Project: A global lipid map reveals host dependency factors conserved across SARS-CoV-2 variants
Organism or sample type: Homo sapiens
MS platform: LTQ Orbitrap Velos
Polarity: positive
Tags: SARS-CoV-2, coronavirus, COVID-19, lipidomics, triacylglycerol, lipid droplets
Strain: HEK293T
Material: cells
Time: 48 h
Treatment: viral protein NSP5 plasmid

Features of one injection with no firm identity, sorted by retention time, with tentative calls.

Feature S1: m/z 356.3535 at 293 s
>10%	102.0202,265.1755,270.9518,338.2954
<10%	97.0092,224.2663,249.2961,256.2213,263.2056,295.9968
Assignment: Composition C22H46NO2+; not identified further. Much of the strong signal is not assigned to this ion.

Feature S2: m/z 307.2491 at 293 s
>10%	107.0715 [C4H11O3+],133.0864 [C6H13O3+],151.0973 [C6H15O4+],157.1595 [C10H21O+],177.1120 [C8H17O4+],195.1235 [C8H19O5+],307.2482 [C16H35O5+ precursor]
<10%	113.1334 [C8H17+],153.0961,164.9209
Assignment: Likely CCCCCCCCOCCOCCOCCOCCO (C16H34O5, [M+H]+). Likely class: Organooxygen compounds. Estimated probability 0.81.
Candidates for C16H34O5 [M+H]+, with the chance of each: CCCCCCCCOCCOCCOCCOCCO 81%; not listed 19%

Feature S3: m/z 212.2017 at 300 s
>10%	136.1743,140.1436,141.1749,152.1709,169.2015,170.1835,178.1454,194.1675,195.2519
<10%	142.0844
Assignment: C13H26NO+; most likely C13H25NO as [M+H]+. No structure assigned. Much of the strong signal is not assigned to this ion.

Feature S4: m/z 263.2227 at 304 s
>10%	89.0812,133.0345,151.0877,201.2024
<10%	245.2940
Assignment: Composition C14H31O4+; not identified further. A better scan would help confirm this. Much of the strong signal is not assigned to this ion.

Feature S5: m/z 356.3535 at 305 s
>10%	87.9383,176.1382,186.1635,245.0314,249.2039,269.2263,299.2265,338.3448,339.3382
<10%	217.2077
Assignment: Ion formula probably C22H46NO2+. Much of the strong signal is not assigned to this ion.

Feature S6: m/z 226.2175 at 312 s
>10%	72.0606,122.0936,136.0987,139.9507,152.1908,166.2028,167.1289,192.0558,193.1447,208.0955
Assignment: Ion formula probably C14H28NO+. A better scan would help confirm this. Much of the strong signal is not assigned to this ion.

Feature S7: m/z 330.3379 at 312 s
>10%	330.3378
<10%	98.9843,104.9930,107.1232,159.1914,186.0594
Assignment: Ion formula probably C20H44NO2+.

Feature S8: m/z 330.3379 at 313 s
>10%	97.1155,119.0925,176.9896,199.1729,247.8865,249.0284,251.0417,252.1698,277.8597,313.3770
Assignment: Ion formula probably C20H44NO2+. A better scan would help confirm this. Much of the strong signal is not assigned to this ion.

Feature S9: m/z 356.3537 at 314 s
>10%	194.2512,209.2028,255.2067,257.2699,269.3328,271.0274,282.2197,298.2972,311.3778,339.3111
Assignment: Ion formula probably C22H46NO2+. Much of the strong signal is not assigned to this ion.

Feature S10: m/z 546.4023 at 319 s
>10%	121.0652 [C8H9O+],133.0864,165.0914 [C10H13O2+],177.1131,209.1178 [C12H17O3+],247.2065 [C17H27O+],291.2325 [C19H31O2+]
<10%	273.2251,320.6992,403.2355 [C20H35O8+]
Assignment: Tentatively CCCCCCCCCc1ccc(OCCOCCOCCOCCOCCOCCOCCO)cc1 or a related isomer (C29H52O8, [M+NH4]+). Estimated probability 0.51.
Candidates for C29H52O8 [M+NH4]+, with the chance of each: CCCCCCCCCc1ccc(OCCOCCOCCOCCOCCOCCOCCO)cc1 21%; CCCCCCC(C)(C)c1ccc(OCCOCCOCCOCCOCCOCCOCCO)cc1 17%; not listed 62%

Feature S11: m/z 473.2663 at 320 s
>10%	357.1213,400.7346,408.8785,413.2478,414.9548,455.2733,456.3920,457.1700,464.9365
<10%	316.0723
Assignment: Ion formula probably C26H37N2O6+. A better scan would help confirm this. Much of the strong signal is not assigned to this ion.

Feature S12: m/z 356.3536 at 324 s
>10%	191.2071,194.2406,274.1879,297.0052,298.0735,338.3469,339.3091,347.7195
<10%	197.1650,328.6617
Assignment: Ion formula probably C22H46NO2+. Much of the strong signal is not assigned to this ion.

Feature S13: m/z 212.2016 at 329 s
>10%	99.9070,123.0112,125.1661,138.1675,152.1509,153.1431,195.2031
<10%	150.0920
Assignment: Ion formula probably C13H26NO+. Much of the strong signal is not assigned to this ion.

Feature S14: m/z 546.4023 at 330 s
>10%	121.0651 [C8H9O+],133.0865,147.0811 [C10H11O+],165.0915 [C10H13O2+],177.1128,209.1183 [C12H17O3+],247.2067 [C17H27O+],291.2334 [C19H31O2+],403.2364
<10%	535.9039
Assignment: Tentatively CCCCCCCCCc1ccc(OCCOCCOCCOCCOCCOCCOCCO)cc1 or a related isomer (C29H52O8, [M+NH4]+). Estimated probability 0.51.
Candidates for C29H52O8 [M+NH4]+, with the chance of each: CCCCCCCCCc1ccc(OCCOCCOCCOCCOCCOCCOCCO)cc1 21%; CCCCCCC(C)(C)c1ccc(OCCOCCOCCOCCOCCOCCOCCO)cc1 17%; not listed 62%

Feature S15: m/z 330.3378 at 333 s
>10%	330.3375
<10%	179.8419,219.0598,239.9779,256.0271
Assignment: Ion formula probably C20H44NO2+.
